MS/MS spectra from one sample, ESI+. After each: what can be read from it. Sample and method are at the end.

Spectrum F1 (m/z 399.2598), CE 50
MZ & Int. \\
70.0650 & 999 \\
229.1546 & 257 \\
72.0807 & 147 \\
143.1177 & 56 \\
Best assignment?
Main product ions: 229.1546 C11H21N2O3+, 72.0807 C4H10N+, 70.0650 C4H8N+. Tentatively CCC(C)C(NC(=O)C1CCCN1C(=O)C(NC(=O)C(C)N)C(C)C)C(=O)O or a related isomer (C19H34N4O5, [M+H]+). Retention time: 220 s.
Ranked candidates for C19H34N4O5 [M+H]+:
  0.30 CCC(C)C(NC(=O)C1CCCN1C(=O)C(NC(=O)C(C)N)C(C)C)C(=O)O
  0.03 CC(C)CC(NC(=O)C1CCCN1C(=O)C(NC(=O)C(C)N)C(C)C)C(=O)O (in silico)
  0.67 not listed

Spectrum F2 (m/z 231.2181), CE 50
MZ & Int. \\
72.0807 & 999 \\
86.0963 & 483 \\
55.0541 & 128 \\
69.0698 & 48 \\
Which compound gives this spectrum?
Low-mass fragments fit 86.0963 C5H12N+, 72.0807 C4H10N+. Commonly read as 86.0963 (leucine or isoleucine immonium), though other structures fit. Ranked ion formulas (unconfirmed): C11H27N4O+ 0.18. The spectrum may be mixed. Retention time: 221 s.

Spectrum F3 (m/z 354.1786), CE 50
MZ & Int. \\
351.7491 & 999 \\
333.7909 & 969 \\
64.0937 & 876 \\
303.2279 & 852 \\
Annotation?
Ion formula C15H29KN3O4+; adduct and structure open. Another ion of the same compound would help confirm this. Some main peaks are unassigned, so the spectrum may be mixed. Retention time: 221 s.

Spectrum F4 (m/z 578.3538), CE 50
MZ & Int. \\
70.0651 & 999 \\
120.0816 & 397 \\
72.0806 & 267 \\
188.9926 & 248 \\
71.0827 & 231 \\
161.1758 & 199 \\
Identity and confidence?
Tentative composition C29H48N5O7+. A better scan would help confirm this. Retention time: 221 s.

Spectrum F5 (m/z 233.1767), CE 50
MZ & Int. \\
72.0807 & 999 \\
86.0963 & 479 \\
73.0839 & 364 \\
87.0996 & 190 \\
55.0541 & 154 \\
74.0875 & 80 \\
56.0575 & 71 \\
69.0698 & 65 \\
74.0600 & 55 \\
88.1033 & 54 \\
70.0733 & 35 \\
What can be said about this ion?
Tentatively ValylIsoleucine, CCC(C)C(NC(=O)C(N)C(C)C)C(=O)O or a related isomer (C11H22N2O3, [M+H]+). Likely class: Carboxylic acids and derivatives. The selected precursor is its M+2 isotope peak. The spectrum may be mixed. Retention time: 222 s.

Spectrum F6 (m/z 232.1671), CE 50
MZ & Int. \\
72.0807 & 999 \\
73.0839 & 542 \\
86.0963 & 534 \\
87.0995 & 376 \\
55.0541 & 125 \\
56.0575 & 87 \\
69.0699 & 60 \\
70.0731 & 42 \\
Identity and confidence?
Low-mass fragments fit 86.0963 C5H12N+, 72.0807 C4H10N+, 55.0541 C4H7+. Commonly read as 86.0963 (leucine or isoleucine immonium), though other structures fit. The spectrum may be mixed. Retention time: 223 s.

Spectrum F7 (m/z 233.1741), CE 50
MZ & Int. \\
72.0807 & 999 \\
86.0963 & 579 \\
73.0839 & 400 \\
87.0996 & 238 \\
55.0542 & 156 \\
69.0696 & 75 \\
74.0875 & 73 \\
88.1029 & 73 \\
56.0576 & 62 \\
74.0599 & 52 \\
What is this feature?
Low-mass fragments fit 86.0963 C5H12N+, 72.0807 C4H10N+, 55.0542 C4H7+. Commonly read as 86.0963 (leucine or isoleucine immonium), though other structures fit. Retention time: 223 s.

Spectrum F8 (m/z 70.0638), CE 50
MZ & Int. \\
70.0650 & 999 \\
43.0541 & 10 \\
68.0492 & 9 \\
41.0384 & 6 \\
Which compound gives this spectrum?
Tentative composition C4H8N+. Retention time: 223 s.

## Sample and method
MS platform: Thermo Orbitrap Exploris 240
Sample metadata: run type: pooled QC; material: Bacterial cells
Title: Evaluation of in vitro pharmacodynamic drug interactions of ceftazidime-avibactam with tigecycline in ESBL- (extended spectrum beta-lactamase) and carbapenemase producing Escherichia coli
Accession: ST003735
